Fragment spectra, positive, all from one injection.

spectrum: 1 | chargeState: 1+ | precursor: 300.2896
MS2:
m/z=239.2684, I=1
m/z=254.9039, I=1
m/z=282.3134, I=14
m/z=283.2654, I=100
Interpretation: Composition C18H38NO2+; not identified further. tR 9.1 min.

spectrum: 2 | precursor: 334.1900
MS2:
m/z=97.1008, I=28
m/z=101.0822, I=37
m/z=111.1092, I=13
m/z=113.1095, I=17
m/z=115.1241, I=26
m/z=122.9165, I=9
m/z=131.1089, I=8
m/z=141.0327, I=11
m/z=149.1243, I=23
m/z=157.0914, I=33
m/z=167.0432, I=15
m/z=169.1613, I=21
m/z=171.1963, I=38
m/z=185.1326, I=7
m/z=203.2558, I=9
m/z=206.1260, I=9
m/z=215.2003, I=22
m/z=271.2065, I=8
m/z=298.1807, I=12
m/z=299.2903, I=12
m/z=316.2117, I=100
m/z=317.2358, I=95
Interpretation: Fragments with one fitting formula: 101.0822 C3H9N4+, 97.1008 C7H13+. Formula: undetermined. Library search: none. tR 15.3 min.

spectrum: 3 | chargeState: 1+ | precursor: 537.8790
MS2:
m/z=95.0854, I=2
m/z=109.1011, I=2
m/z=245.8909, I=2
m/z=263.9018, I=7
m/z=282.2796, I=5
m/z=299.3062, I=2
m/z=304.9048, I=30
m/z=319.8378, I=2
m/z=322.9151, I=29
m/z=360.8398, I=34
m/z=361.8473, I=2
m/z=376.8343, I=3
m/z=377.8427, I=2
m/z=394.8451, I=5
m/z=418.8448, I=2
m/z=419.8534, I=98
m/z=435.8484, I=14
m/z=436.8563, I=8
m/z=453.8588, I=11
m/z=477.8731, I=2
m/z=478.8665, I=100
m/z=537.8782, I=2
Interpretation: Likely inorganic or metal-containing ion. tR 32.3 min.

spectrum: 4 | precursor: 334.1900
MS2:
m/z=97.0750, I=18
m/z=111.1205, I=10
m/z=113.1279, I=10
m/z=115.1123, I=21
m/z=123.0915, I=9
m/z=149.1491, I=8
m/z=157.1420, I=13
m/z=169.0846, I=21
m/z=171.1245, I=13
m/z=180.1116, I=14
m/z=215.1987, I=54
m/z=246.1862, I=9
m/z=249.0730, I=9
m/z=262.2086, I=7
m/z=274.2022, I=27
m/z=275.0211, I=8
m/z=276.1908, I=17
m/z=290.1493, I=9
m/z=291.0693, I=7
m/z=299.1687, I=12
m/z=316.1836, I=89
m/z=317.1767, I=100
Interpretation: Fragments with one fitting formula: 123.0915 C7H11N2+, 115.1123 C7H15O+. Formula: undetermined. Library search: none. tR 32.9 min.

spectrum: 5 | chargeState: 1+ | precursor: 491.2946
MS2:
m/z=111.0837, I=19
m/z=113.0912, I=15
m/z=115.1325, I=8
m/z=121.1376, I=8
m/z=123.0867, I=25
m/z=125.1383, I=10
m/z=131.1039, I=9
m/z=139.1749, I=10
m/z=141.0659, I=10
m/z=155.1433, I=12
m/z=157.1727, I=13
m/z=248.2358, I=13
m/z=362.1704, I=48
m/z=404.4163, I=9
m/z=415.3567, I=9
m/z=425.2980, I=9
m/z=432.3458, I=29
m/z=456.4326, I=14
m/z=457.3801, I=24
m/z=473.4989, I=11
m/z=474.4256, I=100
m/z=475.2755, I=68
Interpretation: Fragments with one fitting formula: 155.1433 C10H19O+, 141.0659 C6H9N2O2+. Formula: undetermined. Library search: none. tR 3.9 min.

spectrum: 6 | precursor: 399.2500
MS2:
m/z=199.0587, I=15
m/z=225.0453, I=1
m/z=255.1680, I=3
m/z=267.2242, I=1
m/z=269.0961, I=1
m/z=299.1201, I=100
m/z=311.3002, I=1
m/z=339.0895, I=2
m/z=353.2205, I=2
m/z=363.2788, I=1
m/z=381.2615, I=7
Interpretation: Composition C18H40O7P+; not identified further. This scan alone may not settle the call. Much of the strong signal is not assigned to this ion. tR 15.0 min.

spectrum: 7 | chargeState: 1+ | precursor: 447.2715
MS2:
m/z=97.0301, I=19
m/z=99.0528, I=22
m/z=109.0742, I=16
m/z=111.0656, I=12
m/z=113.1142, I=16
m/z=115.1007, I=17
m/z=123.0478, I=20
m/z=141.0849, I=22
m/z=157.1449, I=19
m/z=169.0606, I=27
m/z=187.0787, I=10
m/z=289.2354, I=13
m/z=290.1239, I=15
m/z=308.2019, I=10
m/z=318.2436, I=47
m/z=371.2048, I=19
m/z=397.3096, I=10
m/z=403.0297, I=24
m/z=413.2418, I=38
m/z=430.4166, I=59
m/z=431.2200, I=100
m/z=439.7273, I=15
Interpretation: Fragments with one fitting formula: 169.0606 C7H9N2O3+, 157.1449 C7H17N4+. Formula: undetermined. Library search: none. tR 11.4 min.

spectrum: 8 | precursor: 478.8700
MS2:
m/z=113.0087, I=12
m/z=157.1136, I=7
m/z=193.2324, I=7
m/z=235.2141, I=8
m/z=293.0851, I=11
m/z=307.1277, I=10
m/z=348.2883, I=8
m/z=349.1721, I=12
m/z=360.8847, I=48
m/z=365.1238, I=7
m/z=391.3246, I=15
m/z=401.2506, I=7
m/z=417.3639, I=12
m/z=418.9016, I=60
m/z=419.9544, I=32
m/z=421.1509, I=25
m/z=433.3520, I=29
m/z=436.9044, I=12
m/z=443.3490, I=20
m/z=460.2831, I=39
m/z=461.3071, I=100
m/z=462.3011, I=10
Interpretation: Likely inorganic or metal-containing ion. This scan alone may not settle the call. tR 14.5 min.

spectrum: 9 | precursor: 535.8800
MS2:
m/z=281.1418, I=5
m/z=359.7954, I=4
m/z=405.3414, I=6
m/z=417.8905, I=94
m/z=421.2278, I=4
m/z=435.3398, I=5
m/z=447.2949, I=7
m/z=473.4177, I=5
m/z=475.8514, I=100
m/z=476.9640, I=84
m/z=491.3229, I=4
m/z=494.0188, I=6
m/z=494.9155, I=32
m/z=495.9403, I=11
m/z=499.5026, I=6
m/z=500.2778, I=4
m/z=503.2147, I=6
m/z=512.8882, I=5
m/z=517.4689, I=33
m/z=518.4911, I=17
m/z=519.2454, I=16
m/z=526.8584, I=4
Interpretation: Likely inorganic or metal-containing ion. This scan alone may not settle the call. tR 9.8 min.

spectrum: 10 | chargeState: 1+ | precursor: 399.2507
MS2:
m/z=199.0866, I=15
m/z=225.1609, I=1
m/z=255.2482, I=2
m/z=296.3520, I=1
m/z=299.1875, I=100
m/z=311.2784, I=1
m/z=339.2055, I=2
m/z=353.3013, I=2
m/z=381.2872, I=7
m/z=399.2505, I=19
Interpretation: Composition C18H40O7P+; not identified further. This scan alone may not settle the call. tR 30.8 min.

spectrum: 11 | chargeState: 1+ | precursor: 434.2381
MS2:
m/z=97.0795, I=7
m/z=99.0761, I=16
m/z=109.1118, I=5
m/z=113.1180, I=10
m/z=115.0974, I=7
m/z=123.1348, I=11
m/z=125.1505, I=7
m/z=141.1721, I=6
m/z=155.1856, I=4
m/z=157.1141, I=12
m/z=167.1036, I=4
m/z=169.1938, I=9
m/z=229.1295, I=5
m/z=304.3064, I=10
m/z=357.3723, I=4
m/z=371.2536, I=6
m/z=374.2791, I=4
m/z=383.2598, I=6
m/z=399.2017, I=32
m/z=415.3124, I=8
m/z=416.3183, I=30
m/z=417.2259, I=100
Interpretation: Tentative composition C20H36NO9+. This scan alone may not settle the call. tR 2.4 min.

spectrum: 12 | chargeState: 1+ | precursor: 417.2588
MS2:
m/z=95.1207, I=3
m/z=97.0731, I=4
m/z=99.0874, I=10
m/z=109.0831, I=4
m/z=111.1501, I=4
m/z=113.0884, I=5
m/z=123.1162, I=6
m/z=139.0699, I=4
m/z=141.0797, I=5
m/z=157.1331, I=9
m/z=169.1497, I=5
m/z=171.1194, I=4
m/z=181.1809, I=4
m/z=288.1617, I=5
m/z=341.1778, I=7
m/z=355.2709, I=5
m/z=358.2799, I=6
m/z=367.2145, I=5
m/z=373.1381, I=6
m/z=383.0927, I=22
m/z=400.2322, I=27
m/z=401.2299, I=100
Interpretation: Neutral losses: NH3 to 400.2322. Candidate ion formulas, none certain: C20H37N2O7+ (35% of fragment height). Assuming C20H37N2O7+: peaks explained: 401.2299 C19H33N2O7+, 400.2322 C20H34NO7+, 157.1331 C8H17N2O+, 123.1162 C9H15+. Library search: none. tR 4.9 min.

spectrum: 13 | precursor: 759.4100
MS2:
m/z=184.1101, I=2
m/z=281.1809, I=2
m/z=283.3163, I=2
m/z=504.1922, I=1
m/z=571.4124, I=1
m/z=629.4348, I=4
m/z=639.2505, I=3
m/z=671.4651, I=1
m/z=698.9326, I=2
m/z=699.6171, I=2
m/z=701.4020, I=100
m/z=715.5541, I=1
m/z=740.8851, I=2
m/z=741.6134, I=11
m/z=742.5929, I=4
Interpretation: Formula: undetermined. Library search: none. tR 8.6 min.

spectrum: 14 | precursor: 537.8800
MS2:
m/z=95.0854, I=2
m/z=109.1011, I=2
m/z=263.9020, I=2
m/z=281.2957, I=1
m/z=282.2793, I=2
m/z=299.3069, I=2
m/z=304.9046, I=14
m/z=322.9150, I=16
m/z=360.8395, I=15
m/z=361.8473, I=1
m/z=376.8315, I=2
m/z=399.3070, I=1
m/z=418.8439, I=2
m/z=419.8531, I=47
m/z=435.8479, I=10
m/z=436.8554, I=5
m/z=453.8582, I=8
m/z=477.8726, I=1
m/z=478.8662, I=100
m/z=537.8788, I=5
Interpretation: Likely inorganic or metal-containing ion. tR 33.9 min.

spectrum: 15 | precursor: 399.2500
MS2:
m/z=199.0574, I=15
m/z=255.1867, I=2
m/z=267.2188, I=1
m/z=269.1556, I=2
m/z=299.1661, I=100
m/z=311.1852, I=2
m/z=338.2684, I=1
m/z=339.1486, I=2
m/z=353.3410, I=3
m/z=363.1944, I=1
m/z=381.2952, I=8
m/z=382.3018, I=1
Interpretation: Composition C18H40O7P+; not identified further. This scan alone may not settle the call. Much of the strong signal is not assigned to this ion. tR 9.0 min.

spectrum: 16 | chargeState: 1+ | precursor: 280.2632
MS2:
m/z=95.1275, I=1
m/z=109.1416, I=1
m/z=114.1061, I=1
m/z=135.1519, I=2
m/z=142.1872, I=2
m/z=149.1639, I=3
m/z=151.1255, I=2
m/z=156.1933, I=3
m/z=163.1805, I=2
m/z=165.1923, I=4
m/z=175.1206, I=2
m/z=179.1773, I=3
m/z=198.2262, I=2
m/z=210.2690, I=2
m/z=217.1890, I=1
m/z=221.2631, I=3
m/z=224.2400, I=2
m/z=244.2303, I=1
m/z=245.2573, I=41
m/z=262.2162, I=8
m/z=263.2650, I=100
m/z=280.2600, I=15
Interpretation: Composition C18H34NO+; not identified further. This scan alone may not settle the call. Much of the strong signal is not assigned to this ion. tR 5.6 min.

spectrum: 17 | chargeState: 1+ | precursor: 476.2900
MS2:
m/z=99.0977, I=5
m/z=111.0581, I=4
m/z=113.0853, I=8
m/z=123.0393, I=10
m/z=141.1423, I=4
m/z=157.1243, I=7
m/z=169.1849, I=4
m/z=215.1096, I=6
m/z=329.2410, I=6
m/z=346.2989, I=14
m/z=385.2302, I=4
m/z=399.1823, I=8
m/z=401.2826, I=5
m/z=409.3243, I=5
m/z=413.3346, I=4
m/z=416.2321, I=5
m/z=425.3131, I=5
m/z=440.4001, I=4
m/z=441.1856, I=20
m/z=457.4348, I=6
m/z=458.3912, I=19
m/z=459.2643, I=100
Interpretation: Tentative composition C29H38N3O3+. tR 4.3 min.
Peak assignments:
- m/z 416.2321 C26H30N3O2+ loss of C3H8O
- m/z 459.2643 C29H35N2O3+ loss of NH3

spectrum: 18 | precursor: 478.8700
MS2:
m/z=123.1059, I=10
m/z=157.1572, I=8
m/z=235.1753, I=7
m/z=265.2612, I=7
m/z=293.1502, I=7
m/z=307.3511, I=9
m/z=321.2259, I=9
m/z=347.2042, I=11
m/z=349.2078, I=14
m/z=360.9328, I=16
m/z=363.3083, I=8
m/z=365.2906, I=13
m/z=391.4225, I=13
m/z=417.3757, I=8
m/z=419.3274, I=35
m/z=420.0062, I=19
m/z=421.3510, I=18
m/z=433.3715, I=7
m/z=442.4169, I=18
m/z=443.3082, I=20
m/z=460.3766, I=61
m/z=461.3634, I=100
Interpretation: Likely inorganic or metal-containing ion. This scan alone may not settle the call. tR 9.7 min.

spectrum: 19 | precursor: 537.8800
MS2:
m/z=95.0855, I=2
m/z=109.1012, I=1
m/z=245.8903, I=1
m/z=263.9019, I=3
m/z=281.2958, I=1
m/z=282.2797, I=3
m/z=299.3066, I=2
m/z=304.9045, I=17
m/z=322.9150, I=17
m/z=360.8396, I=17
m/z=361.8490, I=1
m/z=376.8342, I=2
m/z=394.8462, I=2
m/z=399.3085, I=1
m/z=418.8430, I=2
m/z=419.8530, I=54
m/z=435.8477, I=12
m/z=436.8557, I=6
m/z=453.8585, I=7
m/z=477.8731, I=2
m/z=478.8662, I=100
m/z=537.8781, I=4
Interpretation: Likely inorganic or metal-containing ion. tR 33.4 min.

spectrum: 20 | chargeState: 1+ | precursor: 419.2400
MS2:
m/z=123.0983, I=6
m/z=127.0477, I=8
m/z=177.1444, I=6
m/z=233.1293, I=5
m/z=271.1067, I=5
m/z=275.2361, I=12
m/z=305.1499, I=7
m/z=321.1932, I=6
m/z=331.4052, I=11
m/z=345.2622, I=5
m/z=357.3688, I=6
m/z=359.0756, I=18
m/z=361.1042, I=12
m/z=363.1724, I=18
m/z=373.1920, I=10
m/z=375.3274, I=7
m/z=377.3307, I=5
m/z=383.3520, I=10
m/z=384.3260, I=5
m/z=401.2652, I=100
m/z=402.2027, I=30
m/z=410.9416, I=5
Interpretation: Tentative composition C22H36NaO6+. This scan alone may not settle the call. tR 12.0 min.

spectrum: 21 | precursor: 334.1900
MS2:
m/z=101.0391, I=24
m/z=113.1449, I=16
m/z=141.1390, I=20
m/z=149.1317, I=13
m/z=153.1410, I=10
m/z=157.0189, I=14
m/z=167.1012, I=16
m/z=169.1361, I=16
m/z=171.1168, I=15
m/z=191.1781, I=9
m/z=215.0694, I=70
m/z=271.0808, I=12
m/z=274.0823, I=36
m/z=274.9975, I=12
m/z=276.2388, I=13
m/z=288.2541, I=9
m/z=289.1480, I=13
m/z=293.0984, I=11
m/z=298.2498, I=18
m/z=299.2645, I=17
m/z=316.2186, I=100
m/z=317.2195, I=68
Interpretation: Fragments with one fitting formula: 171.1168 C13H15+, 141.1390 C8H17N2+, 101.0391 C8H5+. Formula: undetermined. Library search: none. tR 25.7 min.

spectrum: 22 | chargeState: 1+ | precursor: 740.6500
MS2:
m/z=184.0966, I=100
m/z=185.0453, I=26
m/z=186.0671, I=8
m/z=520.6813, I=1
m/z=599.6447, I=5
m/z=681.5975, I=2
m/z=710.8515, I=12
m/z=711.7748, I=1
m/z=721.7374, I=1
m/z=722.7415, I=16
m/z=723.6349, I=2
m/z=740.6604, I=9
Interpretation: Candidate ion formulas, none certain: C43H86N3O6+ (53% of fragment height). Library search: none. tR 18.6 min.

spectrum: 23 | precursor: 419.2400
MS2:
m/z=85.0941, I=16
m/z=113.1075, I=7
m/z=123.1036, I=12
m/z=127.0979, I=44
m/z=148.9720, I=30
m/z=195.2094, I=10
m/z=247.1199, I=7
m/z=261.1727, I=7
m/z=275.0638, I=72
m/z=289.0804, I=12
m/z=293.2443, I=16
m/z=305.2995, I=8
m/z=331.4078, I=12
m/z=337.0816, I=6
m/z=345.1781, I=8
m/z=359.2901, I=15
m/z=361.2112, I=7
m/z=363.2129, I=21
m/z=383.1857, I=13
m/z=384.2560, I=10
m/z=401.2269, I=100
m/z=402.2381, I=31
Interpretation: Fragments with one fitting formula: 127.0979 C5H11N4+, 113.1075 C6H13N2+. Formula: undetermined. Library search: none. tR 15.2 min.

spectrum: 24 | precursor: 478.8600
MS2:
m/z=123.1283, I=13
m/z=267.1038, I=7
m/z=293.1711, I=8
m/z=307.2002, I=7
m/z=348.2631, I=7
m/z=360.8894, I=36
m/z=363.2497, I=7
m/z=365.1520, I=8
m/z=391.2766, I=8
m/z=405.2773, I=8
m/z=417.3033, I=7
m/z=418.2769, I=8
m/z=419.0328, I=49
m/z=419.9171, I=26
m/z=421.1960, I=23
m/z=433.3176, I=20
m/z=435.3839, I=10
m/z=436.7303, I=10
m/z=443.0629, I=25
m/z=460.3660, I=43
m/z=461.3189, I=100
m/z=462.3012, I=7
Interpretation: Likely inorganic or metal-containing ion. This scan alone may not settle the call. tR 14.3 min.

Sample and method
Instrument: LTQ Velos ETD
Preparation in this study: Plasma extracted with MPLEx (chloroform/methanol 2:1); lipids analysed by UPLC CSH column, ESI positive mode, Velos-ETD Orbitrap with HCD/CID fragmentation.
Run type: pooled QC
Method: LC-MS/MS lipidomics, positive mode
Study: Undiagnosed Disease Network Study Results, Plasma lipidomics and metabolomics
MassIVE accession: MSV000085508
